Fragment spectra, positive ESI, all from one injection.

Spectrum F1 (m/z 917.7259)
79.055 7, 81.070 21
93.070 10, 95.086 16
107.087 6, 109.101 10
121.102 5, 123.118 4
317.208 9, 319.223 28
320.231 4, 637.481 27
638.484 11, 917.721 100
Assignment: Best ion formula, uncertain: C57H98NaO7+. Observed at 409 s.
Assigned peaks: 79.055 = C6H7+; 81.070 = C6H9+; 93.070 = C7H9+; 95.086 = C7H11+; 107.087 = C8H11+; 109.101 = C8H13+; 123.118 = C9H15+; 317.208 = C18H30NaO3+; 319.223 = C18H32NaO3+; 917.721 = C57H98NaO7+ (precursor)

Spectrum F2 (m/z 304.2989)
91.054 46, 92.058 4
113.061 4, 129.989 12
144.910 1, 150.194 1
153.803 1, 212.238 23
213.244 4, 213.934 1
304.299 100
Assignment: [M]+ of C21H38N; probably Benzododecinium, CCCCCCCCCCCC[N+](C)(C)Cc1ccccc1 or a near isomer. A better scan would help confirm this. Confidence 0.76. Observed at 407 s.
Structure candidates for C21H38N [M]+, most likely first: Benzododecinium, CCCCCCCCCCCC[N+](C)(C)Cc1ccccc1 0.76; something else 0.24
Assigned peaks: 91.054 = C7H7+; 212.238 = C14H30N+ loss of C7H8; 304.299 = C21H38N+ (precursor)

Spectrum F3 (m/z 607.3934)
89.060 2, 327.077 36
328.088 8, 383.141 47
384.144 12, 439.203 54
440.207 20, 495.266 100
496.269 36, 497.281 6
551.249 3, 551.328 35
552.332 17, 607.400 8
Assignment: C38H56O4P+; most likely C38H55O4P as [M+H]+. No structure assigned. Likely class: Organic phosphoric acids and derivatives. Confidence 0.84. Observed at 356 s.
Structure candidates for C38H55O4P [M+H]+, most likely first: CC(C)(C)c1ccc(OP(=O)(Oc2ccc(C(C)(C)C)cc2C(C)(C)C)Oc2ccc(C(C)(C)C)cc2C(C)(C)C)cc1 (in silico) 0.20; something else 0.80
Assigned peaks: 327.077 = C18H16O4P+; 383.141 = C22H24O4P+; 439.203 = C26H32O4P+; 495.266 = C30H40O4P+; 497.281 = C30H42O4P+; 551.328 = C34H48O4P+ loss of C4H8

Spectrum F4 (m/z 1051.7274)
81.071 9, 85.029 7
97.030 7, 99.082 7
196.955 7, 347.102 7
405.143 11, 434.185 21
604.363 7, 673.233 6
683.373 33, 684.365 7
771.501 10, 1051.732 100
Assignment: Fragments with one fitting formula: 85.029 C4H5O2+, 81.071 C6H9+. No formula scored well. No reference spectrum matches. Observed at 408 s.

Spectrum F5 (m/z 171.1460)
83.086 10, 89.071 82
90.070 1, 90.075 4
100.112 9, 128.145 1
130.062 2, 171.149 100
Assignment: No formula scored well. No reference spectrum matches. Observed at 370 s.

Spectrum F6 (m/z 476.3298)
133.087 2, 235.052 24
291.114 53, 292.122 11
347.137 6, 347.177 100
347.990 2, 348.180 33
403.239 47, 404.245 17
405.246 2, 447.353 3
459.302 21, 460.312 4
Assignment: [M+NH4]+ of C28H43O3P; best candidate, uncertain: bis(2,4-ditert-butylphenyl) hydrogen phosphite, CC(C)(C)c1ccc(OP(O)Oc2ccc(C(C)(C)C)cc2C(C)(C)C)c(C(C)(C)C)c1. Likely class: Benzene and substituted derivatives. Confidence 0.58. Observed at 362 s.
Structure candidates for C28H43O3P [M+NH4]+, most likely first: bis(2,4-ditert-butylphenyl) hydrogen phosphite, CC(C)(C)c1ccc(OP(O)Oc2ccc(C(C)(C)C)cc2C(C)(C)C)c(C(C)(C)C)c1 0.58; something else 0.42
Assigned peaks: 235.052 = C12H12O3P+; 291.114 = C16H20O3P+; 292.122 = C16H21O3P+•; 347.177 = C20H28O3P+; 403.239 = C24H36O3P+ loss of C4H11N; 459.302 = C28H44O3P+ loss of NH3

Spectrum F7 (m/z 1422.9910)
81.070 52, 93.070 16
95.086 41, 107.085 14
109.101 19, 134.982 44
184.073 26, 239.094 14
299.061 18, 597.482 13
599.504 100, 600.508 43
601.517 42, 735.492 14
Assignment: Fragments with one fitting formula: 109.101 C8H13+, 107.085 C8H11+, 95.086 C7H11+, 93.070 C7H9+, 81.070 C6H9+. No formula scored well. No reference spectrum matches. Observed at 359 s.

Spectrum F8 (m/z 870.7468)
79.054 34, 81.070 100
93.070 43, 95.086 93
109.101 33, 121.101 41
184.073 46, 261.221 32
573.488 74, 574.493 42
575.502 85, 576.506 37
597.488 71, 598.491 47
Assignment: Fragments with one fitting formula: 121.101 C9H13+, 109.101 C8H13+, 95.086 C7H11+, 93.070 C7H9+, 81.070 C6H9+, 79.054 C6H7+. No formula scored well. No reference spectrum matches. Observed at 418 s.

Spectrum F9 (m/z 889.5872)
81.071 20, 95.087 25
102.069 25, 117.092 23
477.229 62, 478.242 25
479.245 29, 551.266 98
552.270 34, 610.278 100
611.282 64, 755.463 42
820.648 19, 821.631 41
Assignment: Fragments with one fitting formula: 81.071 C6H9+. No formula scored well. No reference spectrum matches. Observed at 388 s.

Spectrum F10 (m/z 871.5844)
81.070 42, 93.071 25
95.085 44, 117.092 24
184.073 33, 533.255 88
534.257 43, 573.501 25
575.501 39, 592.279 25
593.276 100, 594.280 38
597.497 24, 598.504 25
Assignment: Fragments with one fitting formula: 95.085 C7H11+, 93.071 C7H9+, 81.070 C6H9+. No formula scored well. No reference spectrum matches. Observed at 407 s.

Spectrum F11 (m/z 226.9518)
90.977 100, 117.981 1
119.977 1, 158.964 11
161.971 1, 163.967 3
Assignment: Reads as salt cluster ion (C3HO4F3Na3+). Confidence 0.97. Observed at 397 s.

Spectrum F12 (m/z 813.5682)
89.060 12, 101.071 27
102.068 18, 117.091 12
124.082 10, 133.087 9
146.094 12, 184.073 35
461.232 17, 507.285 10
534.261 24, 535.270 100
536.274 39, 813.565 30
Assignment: Fragments with one fitting formula: 117.091 C6H13O2+, 101.071 C4H9N2O+, 89.060 C4H9O2+. No formula scored well. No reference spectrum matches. Observed at 374 s.

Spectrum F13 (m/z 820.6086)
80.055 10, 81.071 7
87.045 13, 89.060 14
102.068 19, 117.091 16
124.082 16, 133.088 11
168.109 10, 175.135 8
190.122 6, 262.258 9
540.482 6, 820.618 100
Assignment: Fragments with one fitting formula: 117.091 C6H13O2+, 89.060 C4H9O2+, 81.071 C6H9+. Often a marker: 89.060 (polyethylene glycol unit); isomers are possible. No formula scored well. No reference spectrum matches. Observed at 407 s.

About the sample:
Organism: Zea mays
Acquired on: Q-Exactive
Preparation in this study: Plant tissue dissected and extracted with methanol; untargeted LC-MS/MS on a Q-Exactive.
Material: corn plant tissue
Treatment: untreated control
Extract: methanol
Dataset: Corn-Bacillus Interaction V
Repository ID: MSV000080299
